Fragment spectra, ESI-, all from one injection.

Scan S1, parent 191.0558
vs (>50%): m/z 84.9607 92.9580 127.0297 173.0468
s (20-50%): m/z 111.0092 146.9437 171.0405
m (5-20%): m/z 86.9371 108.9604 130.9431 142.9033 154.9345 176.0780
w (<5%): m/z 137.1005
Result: C7H11O6-; most likely C7H12O6 as [M-H]-. No structure assigned. Much of the strong signal is not assigned to this ion. Eluted at 68.9 min. CE 35.

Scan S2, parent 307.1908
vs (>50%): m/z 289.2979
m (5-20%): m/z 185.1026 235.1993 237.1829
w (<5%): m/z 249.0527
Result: Best ion formula, uncertain: C18H27O4-. Much of the strong signal is not assigned to this ion. Eluted at 69.1 min. CE 35.

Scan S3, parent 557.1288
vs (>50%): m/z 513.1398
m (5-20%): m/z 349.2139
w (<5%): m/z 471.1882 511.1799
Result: Losses from the precursor: CO2 to 513.1398. Ranked ion formulas (unconfirmed): C27H25O13-, score 0.73. If right, neutral C27H26O13, [M-H]-. Eluted at 69.2 min. CE 35.

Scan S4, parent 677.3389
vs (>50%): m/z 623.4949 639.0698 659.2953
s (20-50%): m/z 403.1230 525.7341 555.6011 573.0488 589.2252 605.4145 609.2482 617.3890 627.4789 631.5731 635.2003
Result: Best ion formula, uncertain: C32H53O15-. Much of the strong signal is not assigned to this ion. The spectrum may be mixed. Eluted at 69.2 min. CE 35.

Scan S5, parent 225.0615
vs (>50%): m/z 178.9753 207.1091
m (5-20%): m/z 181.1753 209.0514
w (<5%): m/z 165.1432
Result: Best ion formula, uncertain: C7H13O8-. A better scan would help confirm this. Much of the strong signal is not assigned to this ion. Eluted at 69.3 min. CE 35.

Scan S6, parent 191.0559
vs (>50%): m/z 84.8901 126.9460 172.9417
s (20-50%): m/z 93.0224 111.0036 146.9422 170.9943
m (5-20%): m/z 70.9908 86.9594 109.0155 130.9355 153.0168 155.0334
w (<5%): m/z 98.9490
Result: Best ion formula, uncertain: C7H11O6-. Much of the strong signal is not assigned to this ion. The spectrum may be mixed. Eluted at 69.4 min. CE 35.

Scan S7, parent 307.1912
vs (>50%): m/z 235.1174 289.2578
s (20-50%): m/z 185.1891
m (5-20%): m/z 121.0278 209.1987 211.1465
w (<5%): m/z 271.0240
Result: Best ion formula, uncertain: C18H27O4-. Much of the strong signal is not assigned to this ion. Eluted at 69.7 min. CE 35.

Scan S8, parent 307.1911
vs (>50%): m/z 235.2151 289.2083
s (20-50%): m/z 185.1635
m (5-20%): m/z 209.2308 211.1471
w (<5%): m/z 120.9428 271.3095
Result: Best ion formula, uncertain: C18H27O4-. Much of the strong signal is not assigned to this ion. Eluted at 69.8 min. CE 35.

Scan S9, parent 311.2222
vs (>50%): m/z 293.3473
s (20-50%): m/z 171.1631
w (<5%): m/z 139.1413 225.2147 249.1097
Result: Best ion formula, uncertain: C18H31O4-. A better scan would help confirm this. Much of the strong signal is not assigned to this ion. Eluted at 69.8 min. CE 35.

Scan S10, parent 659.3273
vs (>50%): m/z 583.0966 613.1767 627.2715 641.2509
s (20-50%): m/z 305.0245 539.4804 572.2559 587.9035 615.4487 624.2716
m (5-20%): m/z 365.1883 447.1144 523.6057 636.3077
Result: Best ion formula, uncertain: C32H51O14-. Much of the strong signal is not assigned to this ion. Eluted at 69.9 min. CE 35.

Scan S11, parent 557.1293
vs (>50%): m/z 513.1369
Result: Ranked ion formulas (unconfirmed): C20H30O16P-, score 0.18. Eluted at 70.0 min. CE 35.

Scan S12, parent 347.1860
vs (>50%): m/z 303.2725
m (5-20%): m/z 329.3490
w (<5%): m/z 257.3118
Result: Best ion formula, uncertain: C20H27O5-. Much of the strong signal is not assigned to this ion. Eluted at 70.0 min. CE 35.

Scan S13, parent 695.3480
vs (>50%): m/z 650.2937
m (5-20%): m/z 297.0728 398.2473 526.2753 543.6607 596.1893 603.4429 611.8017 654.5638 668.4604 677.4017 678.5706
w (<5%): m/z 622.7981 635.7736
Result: Ranked ion formulas (unconfirmed): C43H49F2N2O2S-, score 0.13. Eluted at 70.2 min. CE 35.

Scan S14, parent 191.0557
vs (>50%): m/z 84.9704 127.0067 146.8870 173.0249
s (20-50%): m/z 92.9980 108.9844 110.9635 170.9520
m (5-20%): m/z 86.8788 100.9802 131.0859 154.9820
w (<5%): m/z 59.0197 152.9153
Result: Best ion formula, uncertain: C7H11O6-. A better scan would help confirm this. Much of the strong signal is not assigned to this ion. Eluted at 70.2 min. CE 35.

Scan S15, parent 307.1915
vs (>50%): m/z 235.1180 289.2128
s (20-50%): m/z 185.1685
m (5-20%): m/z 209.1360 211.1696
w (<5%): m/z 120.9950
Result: Best ion formula, uncertain: C18H27O4-. Much of the strong signal is not assigned to this ion. Eluted at 70.3 min. CE 35.

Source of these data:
Listed for the study as a whole: Petroselinum crispum, blank sample
MS platform: LTQ-FT (Thermo Fisher Scientific)
Sample metadata: organism: Petroselinum crispum; tissue: shoot; cultivar: Paramount; treatment: cultivation shelf grown, 34S labeled
Data set: LC-MS analysis of parsley
